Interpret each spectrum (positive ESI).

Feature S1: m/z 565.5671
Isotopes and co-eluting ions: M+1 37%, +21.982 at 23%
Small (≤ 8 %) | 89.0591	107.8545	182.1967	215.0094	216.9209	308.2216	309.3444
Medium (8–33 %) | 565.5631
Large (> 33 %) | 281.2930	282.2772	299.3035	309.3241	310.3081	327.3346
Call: Tentatively N-[2-(hexadecanoylamino)ethyl]octadecanamide, CCCCCCCCCCCCCCCCCC(=O)NCCNC(=O)CCCCCCCCCCCCCCC or a related isomer (C36H72N2O2, [M+H]+). Class: Fatty Acyls. Confidence 0.64. tR 1025 s. Collision energy 27.
Ranked candidates for C36H72N2O2 [M+H]+: N-[2-(hexadecanoylamino)ethyl]octadecanamide, CCCCCCCCCCCCCCCCCC(=O)NCCNC(=O)CCCCCCCCCCCCCCC: 0.64; something else: 0.36
Assigned peaks: 565.5631 = C36H73N2O2+ (precursor); 327.3346 = C20H43N2O+; 310.3081 = C20H40NO+; 309.3241 = C20H41N2+; 299.3035 = C18H39N2O+; 282.2772 = C18H36NO+; 281.2930 = C18H37N2+

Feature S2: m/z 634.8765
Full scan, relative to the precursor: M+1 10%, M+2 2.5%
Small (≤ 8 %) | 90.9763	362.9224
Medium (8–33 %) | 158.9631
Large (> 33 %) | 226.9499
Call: Likely inorganic or metal-containing ion. Confidence 0.80. tR 1025 s. Collision energy 27.

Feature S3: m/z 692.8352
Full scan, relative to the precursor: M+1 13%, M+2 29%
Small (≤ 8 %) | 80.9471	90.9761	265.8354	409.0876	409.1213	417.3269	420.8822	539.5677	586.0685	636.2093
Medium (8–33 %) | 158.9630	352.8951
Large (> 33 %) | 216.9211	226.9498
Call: Likely inorganic or metal-containing ion. Confidence 0.80. tR 1025 s. Collision energy 27.

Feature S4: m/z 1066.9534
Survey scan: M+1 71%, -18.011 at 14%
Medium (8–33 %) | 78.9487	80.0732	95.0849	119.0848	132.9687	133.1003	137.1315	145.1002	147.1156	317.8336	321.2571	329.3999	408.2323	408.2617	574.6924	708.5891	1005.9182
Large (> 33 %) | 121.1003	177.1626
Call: Fragments with one fitting formula: 145.1002 C11H13+, 137.1315 C10H17+, 133.1003 C10H13+, 121.1003 C9H13+, 119.0848 C9H11+, 95.0849 C7H11+. Formula: undetermined. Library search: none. tR 1025 s. Collision energy 27.

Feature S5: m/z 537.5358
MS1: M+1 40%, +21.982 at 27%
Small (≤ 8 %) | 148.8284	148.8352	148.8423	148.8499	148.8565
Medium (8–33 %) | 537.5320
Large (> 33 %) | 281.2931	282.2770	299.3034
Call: Likely N-[2-(hexadecanoylamino)ethyl]hexadecanamide, CCCCCCCCCCCCCCCC(=O)NCCNC(=O)CCCCCCCCCCCCCCC or a close isomer (C34H68N2O2, [M+H]+). Confidence 0.72. tR 1025 s. Collision energy 27.
Ranked candidates for C34H68N2O2 [M+H]+: N-[2-(hexadecanoylamino)ethyl]hexadecanamide, CCCCCCCCCCCCCCCC(=O)NCCNC(=O)CCCCCCCCCCCCCCC: 0.72; 2-hexyl-N-[2-(2-hexyldecanoylamino)ethyl]decanamide, CCCCCCCCC(CCCCCC)C(=O)NCCNC(=O)C(CCCCCC)CCCCCCCC: 0.04; something else: 0.24
Assigned peaks: 537.5320 = C34H69N2O2+ (precursor); 299.3034 = C18H39N2O+; 282.2770 = C18H36NO+; 281.2931 = C18H37N2+

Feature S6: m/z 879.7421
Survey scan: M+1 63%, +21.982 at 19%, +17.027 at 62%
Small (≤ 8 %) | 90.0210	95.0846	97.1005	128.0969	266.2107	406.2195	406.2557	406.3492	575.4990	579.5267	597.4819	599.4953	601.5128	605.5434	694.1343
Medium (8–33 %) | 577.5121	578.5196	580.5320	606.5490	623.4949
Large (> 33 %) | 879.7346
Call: C55H100NaO6+; most likely C55H100O6 as [M+Na]+. No structure assigned. Class: Glycerolipids. This scan alone may not settle the call. Confidence 0.90. tR 1026 s. Collision energy 27.
Assigned peaks: 879.7346 = C55H100NaO6+ (precursor); 623.4949 = C39H68NaO4+; 97.1005 = C7H13+; 95.0846 = C7H11+

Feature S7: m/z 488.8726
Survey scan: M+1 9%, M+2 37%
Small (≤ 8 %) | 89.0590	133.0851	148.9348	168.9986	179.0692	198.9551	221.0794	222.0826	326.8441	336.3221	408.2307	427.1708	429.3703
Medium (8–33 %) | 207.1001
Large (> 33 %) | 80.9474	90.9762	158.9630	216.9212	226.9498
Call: Likely inorganic or metal-containing ion. Confidence 0.80. tR 1026 s. Collision energy 27.

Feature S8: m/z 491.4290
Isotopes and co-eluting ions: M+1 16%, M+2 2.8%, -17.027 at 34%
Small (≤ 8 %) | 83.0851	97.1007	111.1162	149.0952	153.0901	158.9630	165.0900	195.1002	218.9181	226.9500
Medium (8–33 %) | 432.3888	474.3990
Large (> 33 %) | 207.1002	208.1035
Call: [M+NH4]+ of C31H52O3: alpha-TOCHOPHERYL ACETATE, CC(=O)Oc1c(C)c(C)c2c(c1C)CCC(C)(CCCC(C)CCCC(C)CCCC(C)C)O2, or an isomer much like it. Class: Prenol lipids. The selected precursor is its M+1 isotope peak. Confidence 0.93. tR 1027 s. Collision energy 27.

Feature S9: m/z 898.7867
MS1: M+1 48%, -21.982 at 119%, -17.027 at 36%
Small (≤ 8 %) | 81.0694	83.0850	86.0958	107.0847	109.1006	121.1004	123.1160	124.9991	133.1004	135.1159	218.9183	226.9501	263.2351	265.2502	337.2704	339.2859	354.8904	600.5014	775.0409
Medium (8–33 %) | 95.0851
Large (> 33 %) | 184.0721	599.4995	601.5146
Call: Fragments with one fitting formula: 95.0851 C7H11+, 81.0694 C6H9+. Formula: undetermined. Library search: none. tR 1028 s. Collision energy 27.

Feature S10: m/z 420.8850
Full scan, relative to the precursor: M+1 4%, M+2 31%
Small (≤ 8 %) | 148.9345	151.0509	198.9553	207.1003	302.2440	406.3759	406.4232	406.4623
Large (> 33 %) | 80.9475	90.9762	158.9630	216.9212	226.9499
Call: Likely inorganic or metal-containing ion. Confidence 0.80. tR 1028 s. Collision energy 27.

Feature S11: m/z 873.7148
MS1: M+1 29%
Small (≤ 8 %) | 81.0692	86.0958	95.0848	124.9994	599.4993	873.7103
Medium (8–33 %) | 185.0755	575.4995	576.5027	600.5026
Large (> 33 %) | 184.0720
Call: Lipid PC 42:1 (C50H98NO8P, [M+H]+); chains and positions are not fixed. The selected precursor is its M+1 isotope peak. Confidence 0.92. tR 1028 s. Collision energy 27.

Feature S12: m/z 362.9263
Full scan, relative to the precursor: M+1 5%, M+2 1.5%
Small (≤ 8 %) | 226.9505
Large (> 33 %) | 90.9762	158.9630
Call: Reads as salt cluster ion (C5H5O10Na6+). Confidence 0.94. tR 1028 s. Collision energy 27.

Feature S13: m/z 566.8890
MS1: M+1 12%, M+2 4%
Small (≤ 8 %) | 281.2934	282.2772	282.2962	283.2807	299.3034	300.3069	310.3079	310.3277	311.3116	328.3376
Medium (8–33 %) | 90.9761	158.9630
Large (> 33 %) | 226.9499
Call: Reads as salt cluster ion (C8O8F12Na5+). Confidence 0.82. tR 1028 s. Collision energy 27.

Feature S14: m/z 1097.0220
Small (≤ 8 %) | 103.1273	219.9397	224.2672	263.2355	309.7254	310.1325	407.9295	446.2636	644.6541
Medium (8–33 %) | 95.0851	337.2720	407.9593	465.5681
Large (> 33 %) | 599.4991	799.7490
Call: Ion formula probably C71H134NO6+. tR 1029 s. Collision energy 27.
Assigned peaks: 799.7490 = C53H99O4+; 337.2720 = C21H37O3+; 263.2355 = C18H31O+; 95.0851 = C7H11+

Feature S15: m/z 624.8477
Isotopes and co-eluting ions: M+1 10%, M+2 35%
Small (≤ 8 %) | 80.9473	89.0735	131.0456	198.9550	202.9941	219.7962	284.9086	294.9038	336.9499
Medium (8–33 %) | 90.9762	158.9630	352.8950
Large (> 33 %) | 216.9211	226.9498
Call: Likely inorganic or metal-containing ion. Confidence 0.80. tR 1029 s. Collision energy 27.

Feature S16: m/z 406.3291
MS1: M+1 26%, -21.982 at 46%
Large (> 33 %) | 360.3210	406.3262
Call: The ion is C23H45NNaO3+. This scan alone may not settle the call. Confidence 0.90. tR 1029 s. Collision energy 27.
Ranked candidates for C23H45NO3 [M+Na]+: Serinolamide A, CCCCCCCCCCCCCC=CCCC(=O)N(C)C(CO)COC: 0.09; 11-(dodecanoylamino)undecanoic acid, CCCCCCCCCCCC(=O)NCCCCCCCCCCC(=O)O: 0.03; something else: 0.88
Assigned peaks: 406.3262 = C23H45NNaO3+ (precursor); 360.3210 = C22H43NNaO+

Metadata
Source: Helicoverpa armigera
Instrument: Thermo Fusion Tribrid Orbitrap
Method: positive mode
Treatment: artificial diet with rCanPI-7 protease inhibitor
Medium: artificial diet
Material: whole larvae
Time: early response (0.5-6 h)
Sample metadata: sample source: Early
Data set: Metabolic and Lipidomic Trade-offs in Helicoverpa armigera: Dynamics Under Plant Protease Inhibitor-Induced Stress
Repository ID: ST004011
